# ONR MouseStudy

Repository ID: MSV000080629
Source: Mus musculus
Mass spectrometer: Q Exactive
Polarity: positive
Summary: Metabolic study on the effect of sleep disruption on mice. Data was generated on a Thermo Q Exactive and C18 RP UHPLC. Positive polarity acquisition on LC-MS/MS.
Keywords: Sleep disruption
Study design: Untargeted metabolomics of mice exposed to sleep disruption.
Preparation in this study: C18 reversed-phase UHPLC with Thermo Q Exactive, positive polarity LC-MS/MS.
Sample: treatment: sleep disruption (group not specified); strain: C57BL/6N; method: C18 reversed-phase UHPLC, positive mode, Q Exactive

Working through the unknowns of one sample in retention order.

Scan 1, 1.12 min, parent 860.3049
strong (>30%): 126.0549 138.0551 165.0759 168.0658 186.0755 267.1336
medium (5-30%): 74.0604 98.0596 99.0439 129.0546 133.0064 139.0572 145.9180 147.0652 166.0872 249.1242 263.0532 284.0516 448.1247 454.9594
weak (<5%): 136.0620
By mass alone: 166.0872 C9H12NO2+, 74.0604 C3H8NO+.

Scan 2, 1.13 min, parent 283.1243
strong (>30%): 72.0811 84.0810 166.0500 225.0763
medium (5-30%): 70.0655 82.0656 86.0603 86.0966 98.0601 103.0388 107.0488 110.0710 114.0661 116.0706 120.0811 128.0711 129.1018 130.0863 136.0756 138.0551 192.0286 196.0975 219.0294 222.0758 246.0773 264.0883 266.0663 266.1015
By mass alone: 128.0711 C6H10NO2+, 120.0811 C8H10N+, 116.0706 C5H10NO2+, 86.0966 C5H12N+, 86.0603 C4H8NO+, 84.0810 C5H10N+, 82.0656 C5H8N+, 72.0811 C4H10N+, 70.0655 C4H8N+. Commonly read as 86.0966 (leucine or isoleucine immonium), 84.0810 (lysine or pipecolate immonium), 70.0655 (proline immonium), though other structures fit.

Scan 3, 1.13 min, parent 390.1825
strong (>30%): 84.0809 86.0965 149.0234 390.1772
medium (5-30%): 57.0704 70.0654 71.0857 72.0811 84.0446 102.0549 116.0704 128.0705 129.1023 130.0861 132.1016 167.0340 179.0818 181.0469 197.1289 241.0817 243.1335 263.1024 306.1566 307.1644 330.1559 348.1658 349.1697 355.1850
By mass alone: 116.0704 C5H10NO2+, 102.0549 C4H8NO2+, 86.0965 C5H12N+, 84.0809 C5H10N+, 84.0446 C4H6NO+, 72.0811 C4H10N+, 71.0857 C5H11+, 70.0654 C4H8N+, 57.0704 C4H9+. Commonly read as 86.0965 (leucine or isoleucine immonium), 84.0809 (lysine or pipecolate immonium), 84.0446 (glutamate or glutamine fragment), though other structures fit. Formula candidates: C20H25FN3O4+ (score 0.17, explains 91%).

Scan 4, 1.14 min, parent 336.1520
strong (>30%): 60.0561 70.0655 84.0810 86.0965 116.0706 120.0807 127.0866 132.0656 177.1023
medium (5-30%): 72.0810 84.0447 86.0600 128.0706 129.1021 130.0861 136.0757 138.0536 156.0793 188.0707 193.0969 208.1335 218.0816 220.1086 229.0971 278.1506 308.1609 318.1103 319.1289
By mass alone: 132.0656 C5H10NO3+, 120.0807 C8H10N+, 116.0706 C5H10NO2+, 86.0965 C5H12N+, 86.0600 C4H8NO+, 84.0810 C5H10N+, 84.0447 C4H6NO+, 72.0810 C4H10N+, 70.0655 C4H8N+. Commonly read as 120.0807 (phenylalanine immonium), 86.0965 (leucine or isoleucine immonium), 84.0810 (lysine or pipecolate immonium), though other structures fit. Formula candidates: C14H23N3NaO5+ (score 0.08, explains 97%).

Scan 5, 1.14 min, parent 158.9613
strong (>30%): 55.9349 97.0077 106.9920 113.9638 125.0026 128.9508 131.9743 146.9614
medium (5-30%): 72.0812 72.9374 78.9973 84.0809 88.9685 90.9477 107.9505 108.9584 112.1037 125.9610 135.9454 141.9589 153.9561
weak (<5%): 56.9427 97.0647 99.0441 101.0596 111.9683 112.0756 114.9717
Likely inorganic or metal-containing ion.

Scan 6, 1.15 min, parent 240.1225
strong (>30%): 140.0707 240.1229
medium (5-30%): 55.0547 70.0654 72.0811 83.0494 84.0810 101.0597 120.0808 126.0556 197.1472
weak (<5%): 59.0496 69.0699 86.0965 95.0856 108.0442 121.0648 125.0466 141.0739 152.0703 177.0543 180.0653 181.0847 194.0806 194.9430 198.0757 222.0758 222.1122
Tentative composition C12H18NO4+. A better scan would help confirm this.
Annotated peaks: 240.1229: C12H18NO4+ precursor | 198.0757: C9H12NO4+ loss of C3H6 | 194.0806: C10H12NO3+ loss of C2H6O | 180.0653: C9H10NO3+ loss of C3H8O | 101.0597: C5H9O2+ loss of C7H9NO2 | 83.0494: C5H7O+ loss of C7H11NO3 | 55.0547: C4H7+ loss of C8H11NO4

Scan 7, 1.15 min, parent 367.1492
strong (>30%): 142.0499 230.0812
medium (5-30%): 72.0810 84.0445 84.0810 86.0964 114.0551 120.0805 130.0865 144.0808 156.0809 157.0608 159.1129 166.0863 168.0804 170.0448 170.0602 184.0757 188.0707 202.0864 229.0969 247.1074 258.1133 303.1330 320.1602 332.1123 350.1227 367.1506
Ion C17H23N2O7+, likely [M+H]+ of C17H22N2O7; structure open.
Annotated peaks: 367.1506: C17H23N2O7+ precursor | 350.1227: C17H20NO7+ loss of NH3 | 332.1123: C17H18NO6+ loss of H2O + NH3 | 303.1330: C16H19N2O4+ loss of CH2O2 + H2O | 258.1133: C15H16NO3+ loss of C2H7NO4 | 247.1074: C13H15N2O3+ loss of C4H8O4 | 230.0812: C13H12NO3+ loss of C4H11NO4 | 229.0969: C13H13N2O2+ loss of C4H10O5 | 202.0864: C12H12NO2+ loss of C5H11NO5 | 188.0707: C11H10NO2+ loss of C6H13NO5 | 184.0757: C12H10NO+ loss of C5H13NO6 | 170.0602: C11H8NO+ loss of C6H15NO6 | 170.0448: C7H8NO4+ loss of C10H15NO3 | 168.0804: C12H10N+ loss of C5H13NO7 | 166.0863: C9H12NO2+ | 159.1129: C7H15N2O2+ | 157.0608: C6H9N2O3+ | 156.0809: C11H10N+ | 144.0808: C10H10N+ | 142.0499: C6H8NO3+ | 130.0865: C6H12NO2+ | 120.0805: C8H10N+ | 114.0551: C5H8NO2+ | 86.0964: C5H12N+ | 84.0810: C5H10N+ | 84.0445: C4H6NO+ | 72.0810: C4H10N+

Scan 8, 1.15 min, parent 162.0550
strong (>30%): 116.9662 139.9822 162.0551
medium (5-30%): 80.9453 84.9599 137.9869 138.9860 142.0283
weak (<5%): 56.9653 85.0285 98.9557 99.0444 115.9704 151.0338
Likely magnesium adduct ion: MgC3H12N3OS+.
